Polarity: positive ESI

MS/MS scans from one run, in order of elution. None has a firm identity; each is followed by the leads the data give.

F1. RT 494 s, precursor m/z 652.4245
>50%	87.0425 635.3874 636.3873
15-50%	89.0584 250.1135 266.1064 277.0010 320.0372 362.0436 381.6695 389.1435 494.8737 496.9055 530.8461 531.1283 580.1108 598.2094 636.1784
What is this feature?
By mass alone: 89.0584 C4H9O2+, 87.0425 C4H7O2+. Commonly read as 89.0584 (polyethylene glycol unit), though other structures fit. Ranked ion formulas (unconfirmed): C32H63NO10P+ (score 0.12, explains 52%); C39H58NO7+ (score 0.08, explains 47%).

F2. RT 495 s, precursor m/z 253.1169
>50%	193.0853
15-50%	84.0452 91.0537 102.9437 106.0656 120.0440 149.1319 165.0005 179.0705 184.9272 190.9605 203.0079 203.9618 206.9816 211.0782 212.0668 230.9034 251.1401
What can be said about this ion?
By mass alone: 84.0452 C4H6NO+. Commonly read as 84.0452 (glutamate or glutamine fragment), though other structures fit.

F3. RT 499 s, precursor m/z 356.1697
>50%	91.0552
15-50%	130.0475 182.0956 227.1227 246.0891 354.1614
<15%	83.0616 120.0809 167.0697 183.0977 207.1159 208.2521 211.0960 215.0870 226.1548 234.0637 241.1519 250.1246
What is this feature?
Precursor loses C5H7NO3 to 227.1227. By mass alone: 83.0616 C4H7N2+.

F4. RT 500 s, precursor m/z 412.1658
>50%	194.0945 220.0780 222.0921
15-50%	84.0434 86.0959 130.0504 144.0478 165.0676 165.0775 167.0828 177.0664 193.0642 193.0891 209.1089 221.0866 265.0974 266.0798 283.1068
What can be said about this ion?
By mass alone: 86.0959 C5H12N+. Commonly read as 86.0959 (leucine or isoleucine immonium), though other structures fit.

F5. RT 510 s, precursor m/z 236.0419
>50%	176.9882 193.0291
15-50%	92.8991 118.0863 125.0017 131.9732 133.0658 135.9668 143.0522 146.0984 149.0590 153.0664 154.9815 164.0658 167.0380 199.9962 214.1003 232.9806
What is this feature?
Not annotated.

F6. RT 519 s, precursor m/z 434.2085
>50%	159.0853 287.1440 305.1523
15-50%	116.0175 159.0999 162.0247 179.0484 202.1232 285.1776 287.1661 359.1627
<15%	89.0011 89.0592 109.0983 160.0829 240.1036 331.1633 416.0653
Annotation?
By mass alone: 89.0592 C4H9O2+.

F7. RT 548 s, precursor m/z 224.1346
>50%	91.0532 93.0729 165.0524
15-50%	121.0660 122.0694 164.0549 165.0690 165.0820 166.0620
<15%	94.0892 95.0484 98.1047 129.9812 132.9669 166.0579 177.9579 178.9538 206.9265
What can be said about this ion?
No confident match or formula.

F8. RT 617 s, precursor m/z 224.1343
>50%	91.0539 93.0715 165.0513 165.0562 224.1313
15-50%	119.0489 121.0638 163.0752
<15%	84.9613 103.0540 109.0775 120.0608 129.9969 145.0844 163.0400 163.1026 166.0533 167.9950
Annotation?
No confident match or formula.

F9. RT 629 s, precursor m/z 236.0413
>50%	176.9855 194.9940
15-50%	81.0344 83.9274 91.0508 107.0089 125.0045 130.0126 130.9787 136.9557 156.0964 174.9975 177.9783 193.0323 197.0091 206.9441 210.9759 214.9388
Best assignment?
Precursor loses HNCO to 193.0323.

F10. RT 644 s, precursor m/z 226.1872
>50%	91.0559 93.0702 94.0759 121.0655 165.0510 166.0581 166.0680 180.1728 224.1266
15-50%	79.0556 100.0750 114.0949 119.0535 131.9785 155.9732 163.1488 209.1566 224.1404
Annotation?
Unassigned.

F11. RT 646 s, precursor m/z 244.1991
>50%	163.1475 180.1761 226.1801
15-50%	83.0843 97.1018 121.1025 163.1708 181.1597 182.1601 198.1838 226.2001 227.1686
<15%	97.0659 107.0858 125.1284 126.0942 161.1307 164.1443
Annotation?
By mass alone: 83.0843 C6H11+.

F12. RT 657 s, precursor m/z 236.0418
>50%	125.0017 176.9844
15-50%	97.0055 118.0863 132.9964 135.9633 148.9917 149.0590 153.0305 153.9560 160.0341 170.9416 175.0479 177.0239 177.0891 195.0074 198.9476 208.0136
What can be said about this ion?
Not annotated.

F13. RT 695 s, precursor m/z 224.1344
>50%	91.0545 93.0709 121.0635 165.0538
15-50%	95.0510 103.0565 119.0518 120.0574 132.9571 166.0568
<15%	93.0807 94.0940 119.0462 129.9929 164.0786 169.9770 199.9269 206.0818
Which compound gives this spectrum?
No confident match or formula.

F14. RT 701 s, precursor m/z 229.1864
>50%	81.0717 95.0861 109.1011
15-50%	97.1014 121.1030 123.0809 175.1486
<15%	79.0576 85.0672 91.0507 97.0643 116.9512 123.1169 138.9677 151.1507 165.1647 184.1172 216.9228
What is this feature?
No annotation.

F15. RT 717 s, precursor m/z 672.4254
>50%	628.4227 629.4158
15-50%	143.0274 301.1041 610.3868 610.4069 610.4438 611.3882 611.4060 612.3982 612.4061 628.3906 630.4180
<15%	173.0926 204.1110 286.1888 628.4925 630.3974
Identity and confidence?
Precursor loses HNCO to 629.4158, C2H4O2 to 612.3982.

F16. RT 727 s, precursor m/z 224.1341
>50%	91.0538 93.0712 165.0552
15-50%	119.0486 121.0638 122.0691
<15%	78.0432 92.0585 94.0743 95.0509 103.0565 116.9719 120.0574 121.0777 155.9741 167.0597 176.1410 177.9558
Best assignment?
No confident match or formula.

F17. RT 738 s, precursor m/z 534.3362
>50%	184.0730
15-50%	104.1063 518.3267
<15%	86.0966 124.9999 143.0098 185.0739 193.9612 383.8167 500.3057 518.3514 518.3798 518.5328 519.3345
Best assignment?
By mass alone: 104.1063 C5H14NO+, 86.0966 C5H12N+. Commonly read as 104.1063 (choline), though other structures fit.

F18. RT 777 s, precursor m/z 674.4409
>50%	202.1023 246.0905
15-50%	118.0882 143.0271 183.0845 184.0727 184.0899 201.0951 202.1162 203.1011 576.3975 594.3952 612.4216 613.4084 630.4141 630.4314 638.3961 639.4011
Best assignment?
Precursor loses H2O + NH3 to 639.4011. By mass alone: 118.0882 C5H12NO2+.

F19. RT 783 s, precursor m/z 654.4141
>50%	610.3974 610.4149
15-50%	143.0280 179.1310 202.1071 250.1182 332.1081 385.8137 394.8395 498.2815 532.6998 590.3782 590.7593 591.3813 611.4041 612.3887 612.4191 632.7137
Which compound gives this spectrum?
Precursor loses HNCO to 611.4041, CO2 to 610.4149.

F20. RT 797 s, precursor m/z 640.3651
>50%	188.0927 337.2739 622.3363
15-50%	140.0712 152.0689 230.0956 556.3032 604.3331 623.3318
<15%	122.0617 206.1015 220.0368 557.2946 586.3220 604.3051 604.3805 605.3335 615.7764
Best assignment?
Precursor loses NH3 to 623.3318, HCl to 604.3805.

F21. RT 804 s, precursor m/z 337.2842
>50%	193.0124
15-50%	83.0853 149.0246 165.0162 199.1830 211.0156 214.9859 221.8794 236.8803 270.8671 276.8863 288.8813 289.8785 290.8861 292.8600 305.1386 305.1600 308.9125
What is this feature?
By mass alone: 83.0853 C6H11+.

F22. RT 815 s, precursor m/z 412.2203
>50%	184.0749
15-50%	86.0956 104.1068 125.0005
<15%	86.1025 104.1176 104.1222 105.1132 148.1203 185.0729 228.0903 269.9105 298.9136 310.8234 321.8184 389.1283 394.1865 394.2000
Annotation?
By mass alone: 105.1132 C3H13N4+, 104.1176 C4H14N3+, 104.1068 C5H14NO+, 86.0956 C5H12N+. Commonly read as 104.1068 (choline), though other structures fit.

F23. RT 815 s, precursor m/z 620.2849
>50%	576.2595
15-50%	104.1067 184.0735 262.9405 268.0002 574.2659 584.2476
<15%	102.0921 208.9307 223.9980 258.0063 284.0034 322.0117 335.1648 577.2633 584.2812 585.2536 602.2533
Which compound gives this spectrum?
By mass alone: 104.1067 C5H14NO+. Commonly read as 104.1067 (choline), though other structures fit.

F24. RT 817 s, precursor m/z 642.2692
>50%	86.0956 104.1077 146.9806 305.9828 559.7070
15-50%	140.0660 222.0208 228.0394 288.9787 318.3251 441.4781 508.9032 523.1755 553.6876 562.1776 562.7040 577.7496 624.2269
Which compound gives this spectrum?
By mass alone: 104.1077 C5H14NO+, 86.0956 C5H12N+. Commonly read as 104.1077 (choline), 86.0956 (leucine or isoleucine immonium), though other structures fit.

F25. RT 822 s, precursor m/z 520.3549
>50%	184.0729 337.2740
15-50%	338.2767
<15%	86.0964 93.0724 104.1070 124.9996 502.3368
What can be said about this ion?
By mass alone: 104.1070 C5H14NO+, 86.0964 C5H12N+.
